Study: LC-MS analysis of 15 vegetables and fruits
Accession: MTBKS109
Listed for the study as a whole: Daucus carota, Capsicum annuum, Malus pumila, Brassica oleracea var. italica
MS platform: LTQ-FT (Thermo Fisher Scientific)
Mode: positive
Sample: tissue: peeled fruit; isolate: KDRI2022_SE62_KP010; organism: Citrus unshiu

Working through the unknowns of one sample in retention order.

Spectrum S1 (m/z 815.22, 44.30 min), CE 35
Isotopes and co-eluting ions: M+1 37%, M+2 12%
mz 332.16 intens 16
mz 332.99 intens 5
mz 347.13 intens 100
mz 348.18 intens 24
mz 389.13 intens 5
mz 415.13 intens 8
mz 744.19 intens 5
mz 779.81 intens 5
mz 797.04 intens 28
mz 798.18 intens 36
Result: Best ion formula, uncertain: C35H43O22+. The call may need more than this one scan.

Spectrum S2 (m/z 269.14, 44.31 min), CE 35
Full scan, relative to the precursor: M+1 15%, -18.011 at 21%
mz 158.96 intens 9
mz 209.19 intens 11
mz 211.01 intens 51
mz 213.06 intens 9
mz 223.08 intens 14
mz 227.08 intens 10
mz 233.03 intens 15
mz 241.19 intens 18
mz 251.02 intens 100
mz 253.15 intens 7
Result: Best ion formula, uncertain: C12H22NaO5+. The call may need more than this one scan.

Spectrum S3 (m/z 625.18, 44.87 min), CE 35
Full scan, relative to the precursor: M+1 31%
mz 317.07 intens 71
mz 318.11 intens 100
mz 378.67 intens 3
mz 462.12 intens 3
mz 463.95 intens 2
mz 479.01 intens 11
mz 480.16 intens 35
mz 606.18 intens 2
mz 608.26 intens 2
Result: Best ion formula, uncertain: C28H33O16+. The call may need more than this one scan.

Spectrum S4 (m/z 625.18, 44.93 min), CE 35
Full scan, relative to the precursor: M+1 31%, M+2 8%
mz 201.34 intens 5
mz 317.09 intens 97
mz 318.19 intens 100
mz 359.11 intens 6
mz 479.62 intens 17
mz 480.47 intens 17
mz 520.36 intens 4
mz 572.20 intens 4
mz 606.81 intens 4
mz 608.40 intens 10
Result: Best ion formula, uncertain: C28H33O16+. The call may need more than this one scan.

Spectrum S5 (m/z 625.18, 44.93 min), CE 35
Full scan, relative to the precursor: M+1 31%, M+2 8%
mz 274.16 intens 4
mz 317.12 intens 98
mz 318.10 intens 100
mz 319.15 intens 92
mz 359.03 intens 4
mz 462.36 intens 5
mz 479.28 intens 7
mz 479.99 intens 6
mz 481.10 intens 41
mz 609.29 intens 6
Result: Best ion formula, uncertain: C28H33O16+. The call may need more than this one scan.

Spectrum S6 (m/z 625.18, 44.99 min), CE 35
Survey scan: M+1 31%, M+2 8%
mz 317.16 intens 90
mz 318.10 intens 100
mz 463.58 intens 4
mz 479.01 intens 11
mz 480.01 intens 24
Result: Best ion formula, uncertain: C28H33O16+. The call may need more than this one scan.

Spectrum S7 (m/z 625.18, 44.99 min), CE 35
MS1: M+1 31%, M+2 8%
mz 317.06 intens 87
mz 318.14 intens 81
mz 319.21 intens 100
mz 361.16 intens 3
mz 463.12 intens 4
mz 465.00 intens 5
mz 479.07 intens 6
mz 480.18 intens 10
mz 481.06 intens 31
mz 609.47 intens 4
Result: Best ion formula, uncertain: C28H33O16+. The call may need more than this one scan.

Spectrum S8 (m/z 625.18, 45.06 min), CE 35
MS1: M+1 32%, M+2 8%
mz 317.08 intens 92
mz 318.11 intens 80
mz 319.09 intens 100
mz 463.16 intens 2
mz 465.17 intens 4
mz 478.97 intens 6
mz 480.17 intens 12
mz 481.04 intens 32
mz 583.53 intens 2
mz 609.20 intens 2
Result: Best ion formula, uncertain: C28H33O16+. The call may need more than this one scan.

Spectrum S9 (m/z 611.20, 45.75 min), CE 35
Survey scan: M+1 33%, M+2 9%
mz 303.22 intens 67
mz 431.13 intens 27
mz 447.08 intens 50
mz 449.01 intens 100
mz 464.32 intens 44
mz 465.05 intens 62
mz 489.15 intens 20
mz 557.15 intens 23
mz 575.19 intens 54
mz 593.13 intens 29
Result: Best ion formula, uncertain: C28H35O15+. The call may need more than this one scan.

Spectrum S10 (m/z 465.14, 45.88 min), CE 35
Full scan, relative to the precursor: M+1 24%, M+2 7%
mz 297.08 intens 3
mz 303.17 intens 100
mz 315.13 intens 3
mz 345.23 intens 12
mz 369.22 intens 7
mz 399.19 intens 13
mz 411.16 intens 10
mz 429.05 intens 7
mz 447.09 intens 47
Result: Best ion formula, uncertain: C22H25O11+. The call may need more than this one scan.

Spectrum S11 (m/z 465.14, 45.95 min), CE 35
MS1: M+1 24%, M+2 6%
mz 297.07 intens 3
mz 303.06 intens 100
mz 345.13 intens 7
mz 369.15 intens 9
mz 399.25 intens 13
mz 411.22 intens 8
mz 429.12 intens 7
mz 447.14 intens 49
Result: Best ion formula, uncertain: C22H25O11+. The call may need more than this one scan.

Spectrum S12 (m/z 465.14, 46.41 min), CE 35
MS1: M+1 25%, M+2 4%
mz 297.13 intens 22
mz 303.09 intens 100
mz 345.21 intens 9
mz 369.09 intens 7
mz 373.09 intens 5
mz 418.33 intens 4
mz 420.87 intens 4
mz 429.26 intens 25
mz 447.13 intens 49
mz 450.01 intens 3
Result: Best ion formula, uncertain: C22H25O11+. The call may need more than this one scan.

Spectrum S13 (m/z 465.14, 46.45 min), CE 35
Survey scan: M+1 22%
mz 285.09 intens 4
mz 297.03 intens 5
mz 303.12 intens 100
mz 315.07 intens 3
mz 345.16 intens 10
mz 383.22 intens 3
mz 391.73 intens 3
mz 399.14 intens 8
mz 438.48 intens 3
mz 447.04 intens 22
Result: Best ion formula, uncertain: C22H25O11+. The call may need more than this one scan.

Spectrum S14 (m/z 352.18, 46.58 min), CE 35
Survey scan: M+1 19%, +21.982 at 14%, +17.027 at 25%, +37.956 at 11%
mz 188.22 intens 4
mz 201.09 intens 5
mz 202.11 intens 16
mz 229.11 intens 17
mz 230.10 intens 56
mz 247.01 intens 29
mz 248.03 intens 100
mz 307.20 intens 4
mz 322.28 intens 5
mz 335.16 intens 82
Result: Best ion formula, uncertain: C18H26NO6+. The call may need more than this one scan.

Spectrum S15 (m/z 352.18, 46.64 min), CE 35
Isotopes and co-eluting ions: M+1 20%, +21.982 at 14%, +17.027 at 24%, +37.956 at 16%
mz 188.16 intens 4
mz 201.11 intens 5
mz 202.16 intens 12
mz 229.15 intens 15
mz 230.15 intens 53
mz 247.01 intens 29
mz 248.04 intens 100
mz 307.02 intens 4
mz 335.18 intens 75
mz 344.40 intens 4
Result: Best ion formula, uncertain: C18H26NO6+. The call may need more than this one scan.
